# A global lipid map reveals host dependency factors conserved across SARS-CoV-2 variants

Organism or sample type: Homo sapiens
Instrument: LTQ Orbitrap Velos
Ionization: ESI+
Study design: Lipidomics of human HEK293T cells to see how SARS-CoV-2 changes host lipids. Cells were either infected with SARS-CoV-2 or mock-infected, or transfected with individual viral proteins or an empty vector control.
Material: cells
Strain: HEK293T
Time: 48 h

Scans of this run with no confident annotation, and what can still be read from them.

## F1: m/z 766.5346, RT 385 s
121.0652:15[C8H9O+] 131.0711:11[C6H11O3+] 133.0867:100[C6H13O3+] 134.1519:2 134.9631:2 147.0818:11[C10H11O+] 149.0976:4[C10H13O+] 163.1133:5[C11H15O+] 165.0922:16[C10H13O2+] 167.1089:5 175.0988:5 177.1133:21[C8H17O4+] 184.0743:4 191.1082:6[C12H15O2+] 193.1241:5 209.1201:3 221.1395:3 236.0622:2 247.2071:60[C17H27O+] 255.2485:2 268.2596:2 273.2229:5[C19H29O+] 291.2337:68[C19H31O2+] 309.8205:3 321.2249:3 402.4516:4 412.6829:2 450.4042:2 503.4539:2 549.7186:3 576.5623:3 615.0485:2
Annotation?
Tentatively CCCCCCCCCc1ccc(OCCOCCOCCOCCOCCOCCOCCOCCOCCOCCOCCOCCO)cc1 or a related isomer (C39H72O13, [M+NH4]+). Likely class: Phenol ethers.
Chance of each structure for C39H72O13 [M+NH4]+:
CCCCCCCCCc1ccc(OCCOCCOCCOCCOCCOCCOCCOCCOCCOCCOCCOCCO)cc1 (0.36)
CCC(C)CCC(CC)c1ccc(OCCOCCOCCOCCOCCOCCOCCOCCOCCOCCOCCOCCO)cc1 (0.04)
CCCCCCC(C)(C)c1ccc(OCCOCCOCCOCCOCCOCCOCCOCCOCCOCCOCCOCCO)cc1 (0.03)
other (0.57)

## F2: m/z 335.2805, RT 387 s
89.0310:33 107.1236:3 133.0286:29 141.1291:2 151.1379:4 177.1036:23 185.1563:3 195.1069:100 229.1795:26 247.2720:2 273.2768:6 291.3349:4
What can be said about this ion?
Composition C18H39O5+; not identified further. This scan alone may not settle the call. Much of the strong signal is not assigned to this ion.

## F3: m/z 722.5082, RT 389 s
121.0655:15[C8H9O+] 131.0706:9[C6H11O3+] 133.0867:100[C6H13O3+] 135.0808:3 147.0814:12[C10H11O+] 149.0967:8[C10H13O+] 161.1730:2 161.9848:2 163.1125:4 165.0920:15[C10H13O2+] 170.7876:2 175.0981:4[C8H15O4+] 177.1134:23[C8H17O4+] 177.1284:3 180.8433:2 184.0743:3 191.1080:4[C12H15O2+] 193.1225:3 209.1183:6[C12H17O3+] 211.1347:3 221.1405:3 234.7341:2 245.7728:2 247.2071:49[C17H27O+] 259.0862:1 265.0295:2 273.2242:7 289.2532:3 291.2336:63[C19H31O2+] 297.9500:2 324.0162:3 335.2610:3 370.3759:2 614.2534:1 639.5294:2
What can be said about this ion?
Tentatively CCCCCCCCCc1ccc(OCCOCCOCCOCCOCCOCCOCCOCCOCCOCCOCCO)cc1 or a related isomer (C37H68O12, [M+NH4]+).
Chance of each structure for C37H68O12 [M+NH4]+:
CCCCCCCCCc1ccc(OCCOCCOCCOCCOCCOCCOCCOCCOCCOCCOCCO)cc1 (0.39)
CCCCCCC(C)(C)c1ccc(OCCOCCOCCOCCOCCOCCOCCOCCOCCOCCOCCO)cc1 (0.05)
CCC(C)CCC(CC)c1ccc(OCCOCCOCCOCCOCCOCCOCCOCCOCCOCCOCCO)cc1 (0.05)
CCCCCC(C)(CC)c1ccc(OCCOCCOCCOCCOCCOCCOCCOCCOCCOCCOCCO)cc1 (0.04)
other (0.47)
